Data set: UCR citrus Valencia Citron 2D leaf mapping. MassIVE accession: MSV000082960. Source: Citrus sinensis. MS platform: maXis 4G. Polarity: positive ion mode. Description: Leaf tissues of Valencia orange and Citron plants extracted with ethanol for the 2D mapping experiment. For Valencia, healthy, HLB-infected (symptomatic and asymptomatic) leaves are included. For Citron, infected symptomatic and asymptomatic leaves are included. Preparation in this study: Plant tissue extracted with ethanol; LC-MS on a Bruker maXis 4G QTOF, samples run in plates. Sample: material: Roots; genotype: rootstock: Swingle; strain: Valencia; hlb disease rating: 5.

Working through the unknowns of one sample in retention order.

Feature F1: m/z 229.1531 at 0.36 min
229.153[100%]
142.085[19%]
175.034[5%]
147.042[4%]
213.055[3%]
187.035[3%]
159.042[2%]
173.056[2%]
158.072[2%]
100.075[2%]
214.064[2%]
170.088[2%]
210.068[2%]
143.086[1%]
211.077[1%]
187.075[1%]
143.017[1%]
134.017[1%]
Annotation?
Tentative composition C11H21N2O3+. A better scan would help confirm this.

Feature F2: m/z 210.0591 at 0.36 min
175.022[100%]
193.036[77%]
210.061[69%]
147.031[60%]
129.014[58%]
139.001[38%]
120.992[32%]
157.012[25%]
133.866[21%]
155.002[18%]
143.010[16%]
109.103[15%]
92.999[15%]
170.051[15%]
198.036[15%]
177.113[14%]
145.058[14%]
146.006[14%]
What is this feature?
Composition C6H12NO7+; not identified further. A better scan would help confirm this.

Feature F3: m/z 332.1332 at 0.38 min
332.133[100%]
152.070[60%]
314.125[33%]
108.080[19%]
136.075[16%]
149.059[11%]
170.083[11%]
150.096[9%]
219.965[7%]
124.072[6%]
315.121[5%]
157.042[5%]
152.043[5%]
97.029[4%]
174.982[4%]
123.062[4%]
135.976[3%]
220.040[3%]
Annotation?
C14H22NO8+; most likely C14H21NO8 as [M+H]+. No structure assigned. A better scan would help confirm this. Confidence 0.75.
Assigned peaks: 332.133 precursor | 314.125 C14H20NO7+ (H2O lost) | 152.070 C8H10NO2+ | 149.059 C9H9O2+ | 136.075 C8H10NO+ | 108.080 C7H10N+ | 97.029 C5H5O2+

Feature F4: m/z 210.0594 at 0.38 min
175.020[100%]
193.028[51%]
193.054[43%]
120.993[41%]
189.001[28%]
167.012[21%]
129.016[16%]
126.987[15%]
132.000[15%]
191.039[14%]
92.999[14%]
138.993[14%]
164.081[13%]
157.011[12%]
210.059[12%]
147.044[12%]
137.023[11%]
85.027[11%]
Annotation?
Composition C6H12NO7+; not identified further. A better scan would help confirm this. Much of the strong signal is not assigned to this ion.

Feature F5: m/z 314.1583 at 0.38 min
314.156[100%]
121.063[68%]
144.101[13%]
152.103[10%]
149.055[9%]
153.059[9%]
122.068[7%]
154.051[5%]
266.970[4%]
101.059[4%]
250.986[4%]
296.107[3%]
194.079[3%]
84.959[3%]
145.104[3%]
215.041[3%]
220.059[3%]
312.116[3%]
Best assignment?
Tentative composition C15H24NO6+. A better scan would help confirm this. Confidence 0.77.
Assigned peaks: 314.156 precursor | 154.051 C7H8NO3+ | 144.101 C7H14NO2+ | 121.063 C8H9O+ | 101.059 C5H9O2+

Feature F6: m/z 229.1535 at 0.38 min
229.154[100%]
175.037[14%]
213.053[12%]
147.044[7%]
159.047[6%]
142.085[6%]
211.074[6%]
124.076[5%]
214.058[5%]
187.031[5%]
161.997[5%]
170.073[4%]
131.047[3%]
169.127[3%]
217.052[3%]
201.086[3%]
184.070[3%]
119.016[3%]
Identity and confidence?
Tentative composition C11H21N2O3+. A better scan would help confirm this.

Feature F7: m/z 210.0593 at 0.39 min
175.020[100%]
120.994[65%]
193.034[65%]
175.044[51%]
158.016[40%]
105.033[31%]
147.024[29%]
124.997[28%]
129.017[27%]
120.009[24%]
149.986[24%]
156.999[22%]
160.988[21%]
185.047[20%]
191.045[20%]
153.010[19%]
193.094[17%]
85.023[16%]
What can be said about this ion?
Composition C6H12NO7+; not identified further. A better scan would help confirm this. Much of the strong signal is not assigned to this ion.

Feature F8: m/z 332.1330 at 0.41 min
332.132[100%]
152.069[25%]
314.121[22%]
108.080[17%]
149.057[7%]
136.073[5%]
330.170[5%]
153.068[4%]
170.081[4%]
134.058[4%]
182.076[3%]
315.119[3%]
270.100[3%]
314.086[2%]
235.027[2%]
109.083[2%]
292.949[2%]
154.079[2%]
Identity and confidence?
C14H22NO8+; most likely C14H21NO8 as [M+H]+. No structure assigned. Confidence 0.81.
Assigned peaks: 332.132 precursor | 314.121 C14H20NO7+ (H2O lost) | 170.081 C8H12NO3+ | 152.069 C8H10NO2+ | 108.080 C7H10N+

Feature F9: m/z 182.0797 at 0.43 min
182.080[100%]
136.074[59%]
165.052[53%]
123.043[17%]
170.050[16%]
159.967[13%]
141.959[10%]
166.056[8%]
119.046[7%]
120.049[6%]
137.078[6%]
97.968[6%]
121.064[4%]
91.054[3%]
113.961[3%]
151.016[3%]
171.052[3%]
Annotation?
Composition C9H12NO3+; not identified further. A better scan would help confirm this.

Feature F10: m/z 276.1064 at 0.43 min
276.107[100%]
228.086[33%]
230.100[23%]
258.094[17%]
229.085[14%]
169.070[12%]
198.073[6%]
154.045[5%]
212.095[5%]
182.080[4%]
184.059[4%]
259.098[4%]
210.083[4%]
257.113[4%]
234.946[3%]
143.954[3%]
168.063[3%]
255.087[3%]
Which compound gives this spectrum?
Precursor loses H2O to 258.094, CH2O2 to 230.100. Candidate ion formulas, none certain: C9H19NNaO7+ 0.29.

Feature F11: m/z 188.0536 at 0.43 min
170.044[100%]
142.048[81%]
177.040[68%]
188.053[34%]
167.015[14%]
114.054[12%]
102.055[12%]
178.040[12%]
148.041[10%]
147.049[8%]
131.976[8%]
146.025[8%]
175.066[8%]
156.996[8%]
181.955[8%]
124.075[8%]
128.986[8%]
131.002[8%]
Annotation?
Composition C7H10NO5+; not identified further. A better scan would help confirm this.

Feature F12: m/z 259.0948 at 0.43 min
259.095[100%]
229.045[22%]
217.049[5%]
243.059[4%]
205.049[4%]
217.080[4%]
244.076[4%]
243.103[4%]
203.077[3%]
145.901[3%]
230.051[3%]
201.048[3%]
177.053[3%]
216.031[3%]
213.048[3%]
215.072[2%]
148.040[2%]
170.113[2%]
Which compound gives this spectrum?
Tentative composition C13H16NaO4+.

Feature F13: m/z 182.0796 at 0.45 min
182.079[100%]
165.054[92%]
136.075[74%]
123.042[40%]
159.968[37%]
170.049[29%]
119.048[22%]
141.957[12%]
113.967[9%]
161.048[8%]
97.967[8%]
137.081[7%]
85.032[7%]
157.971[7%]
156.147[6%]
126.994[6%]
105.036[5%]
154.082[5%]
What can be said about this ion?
Precursor loses NH3 to 165.054, CH2O2 to 136.075.

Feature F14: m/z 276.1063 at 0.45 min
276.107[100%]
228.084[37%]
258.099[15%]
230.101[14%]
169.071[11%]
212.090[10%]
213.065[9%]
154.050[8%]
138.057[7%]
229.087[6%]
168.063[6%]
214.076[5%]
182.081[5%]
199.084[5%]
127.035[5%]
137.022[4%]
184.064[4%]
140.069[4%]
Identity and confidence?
Precursor loses CH2O2 to 230.101, CH2O2 + H2O to 212.090.

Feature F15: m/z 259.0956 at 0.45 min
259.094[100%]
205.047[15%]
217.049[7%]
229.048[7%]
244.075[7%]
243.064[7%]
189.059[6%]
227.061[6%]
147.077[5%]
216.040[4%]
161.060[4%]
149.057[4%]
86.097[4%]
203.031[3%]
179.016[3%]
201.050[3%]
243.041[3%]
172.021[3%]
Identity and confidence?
Precursor loses C3H6 to 217.049. Small ions: 86.097 C5H12N+.

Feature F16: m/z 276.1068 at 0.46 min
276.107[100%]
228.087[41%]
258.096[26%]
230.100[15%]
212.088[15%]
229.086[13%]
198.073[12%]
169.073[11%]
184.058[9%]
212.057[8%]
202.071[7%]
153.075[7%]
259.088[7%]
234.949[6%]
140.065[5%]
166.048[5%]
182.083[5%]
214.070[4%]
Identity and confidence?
Tentative composition C11H18NO7+. Confidence 0.59.
Assigned peaks: 276.107 precursor | 258.096 C11H16NO6+ (H2O lost) | 230.100 C10H16NO5+ (CH2O2 lost) | 228.087 C10H14NO5+ (CH4O2 lost) | 214.070 C9H12NO5+ (C2H6O2 lost) | 212.057 C9H10NO5+ (C2H8O2 lost) | 202.071 C8H12NO5+ (C3H6O2 lost) | 182.083 C9H12NO3+ (C2H6O4 lost) | 153.075 C5H13O5+
Candidates for C11H17NO7 [M+H]+, with the chance of each: 8-deoxyneodysiherbaine A, NC(CC1(C(=O)O)CC2OCC(O)CC2O1)C(=O)O, p=19% | none of these, p=81%

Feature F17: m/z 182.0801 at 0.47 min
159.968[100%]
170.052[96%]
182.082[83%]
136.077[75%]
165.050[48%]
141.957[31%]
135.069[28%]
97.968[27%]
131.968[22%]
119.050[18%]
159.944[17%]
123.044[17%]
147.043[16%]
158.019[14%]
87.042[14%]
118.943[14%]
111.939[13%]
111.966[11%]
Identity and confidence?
Tentative composition C9H12NO3+. Much of the strong signal is not assigned to this ion.

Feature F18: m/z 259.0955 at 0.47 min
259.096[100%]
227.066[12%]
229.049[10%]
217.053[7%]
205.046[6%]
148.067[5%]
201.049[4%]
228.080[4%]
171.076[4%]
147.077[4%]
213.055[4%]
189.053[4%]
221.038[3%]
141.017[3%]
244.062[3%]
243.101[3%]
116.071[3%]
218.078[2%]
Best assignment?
Tentative composition C15H15O4+. A better scan would help confirm this.

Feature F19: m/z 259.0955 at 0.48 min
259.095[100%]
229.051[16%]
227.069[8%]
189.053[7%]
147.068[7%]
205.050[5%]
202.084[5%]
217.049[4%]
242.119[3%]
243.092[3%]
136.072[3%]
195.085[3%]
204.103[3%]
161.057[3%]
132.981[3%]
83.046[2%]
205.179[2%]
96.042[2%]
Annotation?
Tentative composition C15H15O4+.

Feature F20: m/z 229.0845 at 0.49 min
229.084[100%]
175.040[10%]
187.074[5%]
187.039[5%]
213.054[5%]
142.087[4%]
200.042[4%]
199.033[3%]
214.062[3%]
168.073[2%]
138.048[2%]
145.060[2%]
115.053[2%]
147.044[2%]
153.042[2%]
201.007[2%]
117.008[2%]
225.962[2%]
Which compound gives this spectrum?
Tentative composition C14H13O3+.

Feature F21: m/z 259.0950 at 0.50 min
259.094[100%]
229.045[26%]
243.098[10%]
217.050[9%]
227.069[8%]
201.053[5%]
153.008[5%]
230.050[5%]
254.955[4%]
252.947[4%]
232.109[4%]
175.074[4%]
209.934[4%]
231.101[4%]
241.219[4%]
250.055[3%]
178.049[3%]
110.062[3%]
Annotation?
Composition C15H15O4+; not identified further. A better scan would help confirm this.

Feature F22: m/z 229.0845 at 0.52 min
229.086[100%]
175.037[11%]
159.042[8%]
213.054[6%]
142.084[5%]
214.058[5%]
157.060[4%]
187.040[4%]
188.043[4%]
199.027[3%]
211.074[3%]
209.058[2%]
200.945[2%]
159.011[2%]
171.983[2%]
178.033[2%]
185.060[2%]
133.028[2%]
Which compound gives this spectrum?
Tentative composition C14H13O3+.

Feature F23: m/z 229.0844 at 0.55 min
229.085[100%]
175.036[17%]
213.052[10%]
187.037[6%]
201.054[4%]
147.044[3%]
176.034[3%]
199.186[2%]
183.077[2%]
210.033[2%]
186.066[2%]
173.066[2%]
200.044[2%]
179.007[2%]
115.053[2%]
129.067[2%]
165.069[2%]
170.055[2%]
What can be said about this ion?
Composition C14H13O3+; not identified further. A better scan would help confirm this.

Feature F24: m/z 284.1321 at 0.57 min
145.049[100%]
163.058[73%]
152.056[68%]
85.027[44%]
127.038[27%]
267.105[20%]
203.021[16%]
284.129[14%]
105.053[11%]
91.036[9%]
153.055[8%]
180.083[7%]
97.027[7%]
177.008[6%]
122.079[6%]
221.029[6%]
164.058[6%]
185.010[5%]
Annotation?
Precursor loses NH3 to 267.105. Small ions: 105.053 C4H9O3+.

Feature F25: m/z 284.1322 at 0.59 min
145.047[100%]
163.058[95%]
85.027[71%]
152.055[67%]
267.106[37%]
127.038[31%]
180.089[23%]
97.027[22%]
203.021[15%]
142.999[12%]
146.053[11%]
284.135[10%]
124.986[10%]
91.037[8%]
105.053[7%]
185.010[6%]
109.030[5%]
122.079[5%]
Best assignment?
Precursor loses NH3 to 267.106.
